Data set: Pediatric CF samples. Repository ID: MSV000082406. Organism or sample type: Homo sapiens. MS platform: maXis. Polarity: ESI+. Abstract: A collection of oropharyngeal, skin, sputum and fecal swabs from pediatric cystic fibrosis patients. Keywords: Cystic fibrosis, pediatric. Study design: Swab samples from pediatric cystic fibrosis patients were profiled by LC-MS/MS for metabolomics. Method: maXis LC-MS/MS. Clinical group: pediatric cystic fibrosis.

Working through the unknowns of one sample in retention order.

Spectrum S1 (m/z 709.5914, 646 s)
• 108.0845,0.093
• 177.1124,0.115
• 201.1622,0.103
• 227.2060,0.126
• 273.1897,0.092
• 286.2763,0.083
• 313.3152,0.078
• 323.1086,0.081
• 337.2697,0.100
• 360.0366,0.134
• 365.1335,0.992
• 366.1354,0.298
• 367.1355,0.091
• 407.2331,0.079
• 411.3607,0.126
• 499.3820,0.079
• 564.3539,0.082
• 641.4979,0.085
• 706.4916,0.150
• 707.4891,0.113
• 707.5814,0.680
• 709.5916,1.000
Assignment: No formula scored well. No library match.

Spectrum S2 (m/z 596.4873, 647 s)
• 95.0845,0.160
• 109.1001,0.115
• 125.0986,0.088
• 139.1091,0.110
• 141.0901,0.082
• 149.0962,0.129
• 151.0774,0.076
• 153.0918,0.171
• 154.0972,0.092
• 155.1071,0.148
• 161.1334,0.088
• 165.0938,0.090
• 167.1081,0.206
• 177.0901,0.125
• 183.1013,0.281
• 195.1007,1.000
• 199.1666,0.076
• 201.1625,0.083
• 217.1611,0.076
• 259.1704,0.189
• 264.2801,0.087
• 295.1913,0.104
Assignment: Likely formula C35H62O6 ([M+NH4]+, ion C35H66NO6+). A better scan would help confirm this.
Fragment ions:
  295.1913 C20H25NO+•
  201.1625 C15H21+
  195.1007 C11H15O3+
  183.1013 C10H15O3+
  177.0901 C11H13O2+
  155.1071 C9H15O2+
  149.0962 C10H13O+
  141.0901 C8H13O2+
  109.1001 C8H13+
  95.0845 C7H11+

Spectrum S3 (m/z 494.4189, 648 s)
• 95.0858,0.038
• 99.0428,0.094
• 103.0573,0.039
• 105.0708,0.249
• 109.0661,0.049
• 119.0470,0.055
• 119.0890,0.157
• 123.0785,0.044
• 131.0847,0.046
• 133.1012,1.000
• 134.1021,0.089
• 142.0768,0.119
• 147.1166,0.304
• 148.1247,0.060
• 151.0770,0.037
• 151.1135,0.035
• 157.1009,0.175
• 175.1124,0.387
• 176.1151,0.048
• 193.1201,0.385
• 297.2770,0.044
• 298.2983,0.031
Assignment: Best ion formula, uncertain: C30H56NO4+. This ion alone may not settle the call.
Fragment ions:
  297.2770 C19H37O2+ loss of C11H19NO2
  157.1009 C12H13+
  147.1166 C11H15+
  142.0768 C11H10+•
  133.1012 C10H13+
  131.0847 C10H11+
  99.0428 C5H7O2+

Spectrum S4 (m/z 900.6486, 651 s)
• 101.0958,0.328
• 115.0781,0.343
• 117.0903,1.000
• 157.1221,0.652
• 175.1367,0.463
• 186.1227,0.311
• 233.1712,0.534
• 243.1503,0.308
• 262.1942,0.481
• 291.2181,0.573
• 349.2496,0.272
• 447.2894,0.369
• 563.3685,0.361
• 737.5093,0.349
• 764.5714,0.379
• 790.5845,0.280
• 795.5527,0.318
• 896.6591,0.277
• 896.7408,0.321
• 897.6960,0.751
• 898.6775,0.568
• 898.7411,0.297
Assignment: Low-mass fragments fit 157.1221 C9H17O2+, 101.0958 C6H13O+. No formula scored well. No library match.

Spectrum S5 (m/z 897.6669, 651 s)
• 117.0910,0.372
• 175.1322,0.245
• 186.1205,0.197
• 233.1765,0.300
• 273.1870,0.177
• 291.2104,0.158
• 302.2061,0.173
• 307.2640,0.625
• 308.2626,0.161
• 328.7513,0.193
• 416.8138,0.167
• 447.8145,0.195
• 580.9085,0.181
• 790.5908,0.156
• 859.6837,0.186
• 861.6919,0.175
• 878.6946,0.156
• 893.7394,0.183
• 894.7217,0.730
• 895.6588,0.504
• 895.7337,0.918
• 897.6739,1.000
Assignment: Precursor loses HCl to 861.6919. Low-mass fragments fit 117.0910 C6H13O2+. No formula scored well. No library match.

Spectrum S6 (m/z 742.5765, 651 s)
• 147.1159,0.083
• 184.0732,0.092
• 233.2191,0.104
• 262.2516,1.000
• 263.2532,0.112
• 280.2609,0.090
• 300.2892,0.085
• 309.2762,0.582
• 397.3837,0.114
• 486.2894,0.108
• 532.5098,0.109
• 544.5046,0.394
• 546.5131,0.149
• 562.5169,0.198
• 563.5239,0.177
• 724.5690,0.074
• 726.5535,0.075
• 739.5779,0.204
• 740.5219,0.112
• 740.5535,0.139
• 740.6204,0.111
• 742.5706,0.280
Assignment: A weak lead: HexCer 36:2;O3, C42H79NO9, [M+H]+. A better scan would help confirm this.
Fragment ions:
  724.5690 C42H78NO8+ loss of H2O
  562.5169 C36H68NO3+ loss of C6H12O6
  546.5131 C40H66+•
  532.5098 C35H66NO2+
  397.3837 C29H49+
  300.2892 C18H38NO2+
  262.2516 C18H32N+
  147.1159 C11H15+

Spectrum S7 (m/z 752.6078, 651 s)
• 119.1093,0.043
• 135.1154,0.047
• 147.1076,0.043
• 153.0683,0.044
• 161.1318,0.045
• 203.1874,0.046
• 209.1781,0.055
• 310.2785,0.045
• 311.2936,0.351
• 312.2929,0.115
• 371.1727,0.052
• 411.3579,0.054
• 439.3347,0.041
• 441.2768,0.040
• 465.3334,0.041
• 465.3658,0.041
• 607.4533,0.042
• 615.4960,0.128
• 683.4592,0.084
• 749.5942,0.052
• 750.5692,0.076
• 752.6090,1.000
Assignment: Low-mass fragments fit 161.1318 C12H17+. No formula scored well. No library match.

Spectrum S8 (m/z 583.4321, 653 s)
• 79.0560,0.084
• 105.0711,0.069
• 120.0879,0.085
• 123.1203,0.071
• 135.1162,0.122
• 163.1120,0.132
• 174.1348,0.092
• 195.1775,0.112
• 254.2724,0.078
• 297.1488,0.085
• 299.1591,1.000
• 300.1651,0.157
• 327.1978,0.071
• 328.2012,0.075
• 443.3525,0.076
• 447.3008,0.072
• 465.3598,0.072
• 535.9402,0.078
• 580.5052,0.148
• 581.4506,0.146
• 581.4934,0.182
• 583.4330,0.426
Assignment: Best ion formula, uncertain: C37H59O5+. A better scan would help confirm this. Much of the strong signal is not assigned to this ion.

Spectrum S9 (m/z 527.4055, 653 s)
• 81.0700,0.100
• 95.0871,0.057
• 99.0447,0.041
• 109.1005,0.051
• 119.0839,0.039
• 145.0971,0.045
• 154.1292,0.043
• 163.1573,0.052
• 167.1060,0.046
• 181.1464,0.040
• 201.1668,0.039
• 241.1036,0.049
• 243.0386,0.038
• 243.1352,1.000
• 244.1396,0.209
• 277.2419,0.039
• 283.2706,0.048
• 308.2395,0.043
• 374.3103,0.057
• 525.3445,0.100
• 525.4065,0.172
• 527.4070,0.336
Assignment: Best ion formula, uncertain: C32H56NaO4+. This ion alone may not settle the call.
Fragment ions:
  527.4070 precursor
  243.1352 C14H20NaO2+
  167.1060 C10H15O2+
  109.1005 C8H13+
  99.0447 C5H7O2+
  81.0700 C6H9+

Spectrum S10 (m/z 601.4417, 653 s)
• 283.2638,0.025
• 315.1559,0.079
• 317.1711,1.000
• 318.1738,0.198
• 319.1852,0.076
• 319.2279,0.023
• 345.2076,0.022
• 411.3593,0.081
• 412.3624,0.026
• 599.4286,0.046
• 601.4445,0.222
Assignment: Best ion formula, uncertain: C37H61O6+. A better scan would help confirm this. Much of the strong signal is not assigned to this ion.

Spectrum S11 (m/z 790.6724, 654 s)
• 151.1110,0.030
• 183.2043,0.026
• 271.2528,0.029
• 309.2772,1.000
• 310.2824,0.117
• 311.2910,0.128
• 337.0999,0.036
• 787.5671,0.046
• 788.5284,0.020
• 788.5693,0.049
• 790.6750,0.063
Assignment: Best ion formula, uncertain: C45H92NO9+.
Fragment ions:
  790.6750 precursor
  309.2772 C20H37O2+
Possible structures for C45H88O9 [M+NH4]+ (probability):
  CCCCCCCCC=CCCCCCCCC(=O)OCCOCCOCCOCCOCCOCCOCCOCCCCCCCCCCCCC (in silico): 0.13
  something else: 0.87

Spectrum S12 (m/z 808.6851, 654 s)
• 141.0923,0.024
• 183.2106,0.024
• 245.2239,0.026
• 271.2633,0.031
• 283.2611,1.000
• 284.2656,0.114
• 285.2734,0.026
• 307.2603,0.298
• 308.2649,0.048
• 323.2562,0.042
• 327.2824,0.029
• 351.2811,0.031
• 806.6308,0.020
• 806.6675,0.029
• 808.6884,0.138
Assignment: Tentatively CCCCCCCCCCCCCCCC(=O)OCCOCCOCCOCCOCCOCCOCCOCCOCCCCCCCCCCCCC or a related isomer (C45H90O10, [M+NH4]+). A better scan would help confirm this.
Fragment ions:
  808.6884 precursor
  323.2562 C20H35O3+
  283.2611 C18H35O2+
Possible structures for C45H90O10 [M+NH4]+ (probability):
  CCCCCCCCCCCCCCCC(=O)OCCOCCOCCOCCOCCOCCOCCOCCOCCCCCCCCCCCCC: 0.67
  something else: 0.33

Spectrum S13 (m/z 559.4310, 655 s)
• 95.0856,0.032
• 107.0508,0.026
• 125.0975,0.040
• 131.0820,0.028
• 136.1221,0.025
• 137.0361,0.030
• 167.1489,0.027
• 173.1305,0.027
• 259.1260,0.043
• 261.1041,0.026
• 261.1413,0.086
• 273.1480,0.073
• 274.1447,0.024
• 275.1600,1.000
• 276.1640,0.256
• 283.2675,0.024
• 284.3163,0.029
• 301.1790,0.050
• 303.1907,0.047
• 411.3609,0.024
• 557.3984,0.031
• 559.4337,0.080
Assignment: Best ion formula, uncertain: C33H60NaO5+.
Fragment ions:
  559.4337 precursor
  303.1907 C17H28NaO3+
  275.1600 C15H24NaO3+

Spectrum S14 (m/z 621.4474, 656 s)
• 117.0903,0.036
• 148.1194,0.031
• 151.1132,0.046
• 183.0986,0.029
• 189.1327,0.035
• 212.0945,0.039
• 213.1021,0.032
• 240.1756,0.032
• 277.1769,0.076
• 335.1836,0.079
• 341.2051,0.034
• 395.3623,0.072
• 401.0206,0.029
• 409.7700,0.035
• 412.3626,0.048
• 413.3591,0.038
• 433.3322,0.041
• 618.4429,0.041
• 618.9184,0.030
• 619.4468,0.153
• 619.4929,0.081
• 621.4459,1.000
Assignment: Best ion formula, uncertain: C38H62NaO5+. This ion alone may not settle the call.

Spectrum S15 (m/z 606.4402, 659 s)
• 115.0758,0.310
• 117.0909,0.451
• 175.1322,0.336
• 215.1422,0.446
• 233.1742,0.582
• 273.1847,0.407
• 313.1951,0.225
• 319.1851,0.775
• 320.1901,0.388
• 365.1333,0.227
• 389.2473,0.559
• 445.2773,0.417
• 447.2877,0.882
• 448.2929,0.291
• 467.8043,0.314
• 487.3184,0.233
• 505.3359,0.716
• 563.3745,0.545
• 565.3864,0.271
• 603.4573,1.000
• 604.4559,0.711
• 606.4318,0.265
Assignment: Low-mass fragments fit 117.0909 C6H13O2+, 115.0758 C6H11O2+. No formula scored well. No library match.

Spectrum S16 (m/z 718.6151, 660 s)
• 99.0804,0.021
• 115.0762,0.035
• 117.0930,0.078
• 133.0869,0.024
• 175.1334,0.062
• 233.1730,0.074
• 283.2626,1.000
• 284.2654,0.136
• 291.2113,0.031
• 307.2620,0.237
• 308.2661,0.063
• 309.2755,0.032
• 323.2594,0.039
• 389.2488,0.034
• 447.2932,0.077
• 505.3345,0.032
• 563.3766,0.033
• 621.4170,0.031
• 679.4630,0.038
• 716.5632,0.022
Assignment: Formula candidates: C41H84NO8+ (43% of fragment height). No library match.

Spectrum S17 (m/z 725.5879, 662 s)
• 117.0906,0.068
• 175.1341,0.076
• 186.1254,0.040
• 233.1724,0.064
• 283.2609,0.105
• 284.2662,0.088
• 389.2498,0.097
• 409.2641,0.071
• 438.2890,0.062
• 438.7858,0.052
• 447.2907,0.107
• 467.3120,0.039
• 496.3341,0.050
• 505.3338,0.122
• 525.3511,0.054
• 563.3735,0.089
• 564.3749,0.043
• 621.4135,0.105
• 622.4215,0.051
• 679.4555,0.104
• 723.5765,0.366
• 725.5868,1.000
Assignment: Best ion formula, uncertain: C41H82NaO8+. This ion alone may not settle the call.

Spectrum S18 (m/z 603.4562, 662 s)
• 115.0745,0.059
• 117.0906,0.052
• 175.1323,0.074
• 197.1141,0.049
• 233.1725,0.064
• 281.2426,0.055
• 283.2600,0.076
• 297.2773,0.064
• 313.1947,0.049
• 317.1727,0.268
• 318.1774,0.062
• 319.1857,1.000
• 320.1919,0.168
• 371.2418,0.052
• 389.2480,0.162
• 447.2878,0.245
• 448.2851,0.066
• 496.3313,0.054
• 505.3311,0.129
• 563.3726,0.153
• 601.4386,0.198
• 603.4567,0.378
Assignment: Best ion formula, uncertain: C35H64NaO6+.

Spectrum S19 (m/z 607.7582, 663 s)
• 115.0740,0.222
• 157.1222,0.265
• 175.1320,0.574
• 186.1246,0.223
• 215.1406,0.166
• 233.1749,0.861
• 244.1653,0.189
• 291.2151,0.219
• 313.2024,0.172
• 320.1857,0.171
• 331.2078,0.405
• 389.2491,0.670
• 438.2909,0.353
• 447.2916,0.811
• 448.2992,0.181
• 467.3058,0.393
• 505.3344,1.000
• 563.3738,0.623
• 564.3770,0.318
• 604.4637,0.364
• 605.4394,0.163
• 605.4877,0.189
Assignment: Low-mass fragments fit 157.1222 C9H17O2+. No formula scored well. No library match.

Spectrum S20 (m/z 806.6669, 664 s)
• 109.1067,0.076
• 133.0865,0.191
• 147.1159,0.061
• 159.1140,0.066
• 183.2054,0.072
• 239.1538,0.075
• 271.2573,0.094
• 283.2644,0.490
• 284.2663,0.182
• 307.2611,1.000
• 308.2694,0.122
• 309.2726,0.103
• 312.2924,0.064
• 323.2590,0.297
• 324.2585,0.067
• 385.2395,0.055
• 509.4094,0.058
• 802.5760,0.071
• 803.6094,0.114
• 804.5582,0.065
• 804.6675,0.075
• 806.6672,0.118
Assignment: Low-mass fragments fit 147.1159 C11H15+. No formula scored well. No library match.

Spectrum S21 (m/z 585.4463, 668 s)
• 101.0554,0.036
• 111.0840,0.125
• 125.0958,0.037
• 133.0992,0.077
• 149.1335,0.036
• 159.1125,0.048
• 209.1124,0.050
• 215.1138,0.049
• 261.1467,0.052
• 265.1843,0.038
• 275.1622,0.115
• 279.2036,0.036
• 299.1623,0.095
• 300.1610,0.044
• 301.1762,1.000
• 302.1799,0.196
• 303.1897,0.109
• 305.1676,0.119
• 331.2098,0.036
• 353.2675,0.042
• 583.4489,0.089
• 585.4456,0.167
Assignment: Best ion formula, uncertain: C37H61O5+. A better scan would help confirm this. Much of the strong signal is not assigned to this ion.

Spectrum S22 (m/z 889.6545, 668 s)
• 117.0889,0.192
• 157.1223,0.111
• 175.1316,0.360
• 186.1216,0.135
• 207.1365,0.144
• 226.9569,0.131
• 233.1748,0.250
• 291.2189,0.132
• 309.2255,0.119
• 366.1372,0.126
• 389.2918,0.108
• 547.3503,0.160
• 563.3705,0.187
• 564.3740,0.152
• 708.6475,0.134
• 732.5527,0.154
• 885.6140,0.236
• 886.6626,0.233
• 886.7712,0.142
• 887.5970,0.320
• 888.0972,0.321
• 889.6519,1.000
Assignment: Low-mass fragments fit 157.1223 C9H17O2+. No formula scored well. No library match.
